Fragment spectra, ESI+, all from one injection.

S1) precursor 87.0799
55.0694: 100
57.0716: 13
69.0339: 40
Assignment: The ion is C5H11O+. A better scan would help confirm this. Much of the strong signal is not assigned to this ion. Retention time: 830 s.

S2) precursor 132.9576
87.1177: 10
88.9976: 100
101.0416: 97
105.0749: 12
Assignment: Likely inorganic or metal-containing ion. A better scan would help confirm this. Estimated probability 0.76. Retention time: 833 s.

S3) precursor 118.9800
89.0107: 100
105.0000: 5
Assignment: Likely inorganic or metal-containing ion. A better scan would help confirm this. Estimated probability 0.78. Retention time: 831 s.

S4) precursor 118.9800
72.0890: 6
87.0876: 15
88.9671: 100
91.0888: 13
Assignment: Likely inorganic or metal-containing ion. A better scan would help confirm this. Estimated probability 0.78. Retention time: 830 s.

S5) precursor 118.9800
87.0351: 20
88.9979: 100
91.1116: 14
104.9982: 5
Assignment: Likely inorganic or metal-containing ion. A better scan would help confirm this. Estimated probability 0.78. Retention time: 835 s.

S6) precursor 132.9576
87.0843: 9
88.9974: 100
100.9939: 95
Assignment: Likely inorganic or metal-containing ion. A better scan would help confirm this. Estimated probability 0.73. Retention time: 831 s.

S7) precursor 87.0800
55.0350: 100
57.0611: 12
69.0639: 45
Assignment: Best ion formula, uncertain: C5H11O+. A better scan would help confirm this. Much of the strong signal is not assigned to this ion. Retention time: 838 s.

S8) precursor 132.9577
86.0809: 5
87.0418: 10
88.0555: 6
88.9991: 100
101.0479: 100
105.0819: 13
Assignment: Likely inorganic or metal-containing ion. A better scan would help confirm this. Estimated probability 0.78. Retention time: 838 s.

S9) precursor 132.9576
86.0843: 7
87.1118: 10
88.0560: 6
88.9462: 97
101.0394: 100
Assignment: Likely inorganic or metal-containing ion. A better scan would help confirm this. Estimated probability 0.78. Retention time: 830 s.

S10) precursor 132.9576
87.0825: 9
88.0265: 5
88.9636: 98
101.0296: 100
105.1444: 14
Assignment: Likely inorganic or metal-containing ion. A better scan would help confirm this. Estimated probability 0.76. Retention time: 835 s.

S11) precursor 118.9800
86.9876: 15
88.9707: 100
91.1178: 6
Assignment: Likely inorganic or metal-containing ion. Estimated probability 0.65. Retention time: 836 s.

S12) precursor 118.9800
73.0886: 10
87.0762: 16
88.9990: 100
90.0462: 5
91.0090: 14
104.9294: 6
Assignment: Likely inorganic or metal-containing ion. A better scan would help confirm this. Estimated probability 0.78. Retention time: 837 s.

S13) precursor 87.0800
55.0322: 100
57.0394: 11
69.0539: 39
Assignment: Best ion formula, uncertain: C5H11O+. A better scan would help confirm this. Much of the strong signal is not assigned to this ion. Retention time: 832 s.

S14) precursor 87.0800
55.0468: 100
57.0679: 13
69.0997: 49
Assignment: Best ion formula, uncertain: C5H11O+. Much of the strong signal is not assigned to this ion. Retention time: 839 s.

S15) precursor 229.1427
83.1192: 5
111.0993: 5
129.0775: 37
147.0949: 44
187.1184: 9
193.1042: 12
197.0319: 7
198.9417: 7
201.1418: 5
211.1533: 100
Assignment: The ion is C12H21O4+. A better scan would help confirm this. Much of the strong signal is not assigned to this ion. Retention time: 837 s.

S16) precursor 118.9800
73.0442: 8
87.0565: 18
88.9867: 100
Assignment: Likely inorganic or metal-containing ion. A better scan would help confirm this. Estimated probability 0.78. Retention time: 832 s.

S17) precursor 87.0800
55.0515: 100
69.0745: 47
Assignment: Best ion formula, uncertain: C5H11O+. Much of the strong signal is not assigned to this ion. Retention time: 837 s.

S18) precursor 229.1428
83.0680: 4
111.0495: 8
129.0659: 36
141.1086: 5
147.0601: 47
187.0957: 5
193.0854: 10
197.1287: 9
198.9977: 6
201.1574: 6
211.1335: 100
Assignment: Best ion formula, uncertain: C12H21O4+. A better scan would help confirm this. Estimated probability 0.76. Retention time: 838 s.
Annotated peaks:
- 187.0957: C9H15O4+
- 211.1335: C12H19O3+

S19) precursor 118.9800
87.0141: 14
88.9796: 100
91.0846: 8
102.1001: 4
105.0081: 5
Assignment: Likely inorganic or metal-containing ion. A better scan would help confirm this. Estimated probability 0.78. Retention time: 833 s.

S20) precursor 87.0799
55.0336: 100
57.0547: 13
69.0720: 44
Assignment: Best ion formula, uncertain: C5H11O+. Much of the strong signal is not assigned to this ion. Retention time: 834 s.

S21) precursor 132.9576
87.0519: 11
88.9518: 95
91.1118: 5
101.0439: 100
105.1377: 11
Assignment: Likely inorganic or metal-containing ion. A better scan would help confirm this. Estimated probability 0.78. Retention time: 834 s.

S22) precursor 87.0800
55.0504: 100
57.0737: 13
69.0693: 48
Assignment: The ion is C5H11O+. A better scan would help confirm this. Much of the strong signal is not assigned to this ion. Retention time: 834 s.

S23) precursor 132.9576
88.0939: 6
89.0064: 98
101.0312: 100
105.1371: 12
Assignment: Likely inorganic or metal-containing ion. A better scan would help confirm this. Estimated probability 0.78. Retention time: 837 s.

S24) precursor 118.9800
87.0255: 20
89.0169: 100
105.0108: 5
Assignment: Likely inorganic or metal-containing ion. A better scan would help confirm this. Estimated probability 0.78. Retention time: 834 s.

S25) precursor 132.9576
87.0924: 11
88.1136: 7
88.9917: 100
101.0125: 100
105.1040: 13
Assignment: Likely inorganic or metal-containing ion. A better scan would help confirm this. Estimated probability 0.78. Retention time: 836 s.

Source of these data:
Source: Homo sapiens
Mass spectrometer: LTQ Orbitrap Velos (Thermo Scientific)
Study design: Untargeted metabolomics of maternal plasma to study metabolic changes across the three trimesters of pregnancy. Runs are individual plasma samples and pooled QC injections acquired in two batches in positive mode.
Sample metadata: material: maternal plasma
Data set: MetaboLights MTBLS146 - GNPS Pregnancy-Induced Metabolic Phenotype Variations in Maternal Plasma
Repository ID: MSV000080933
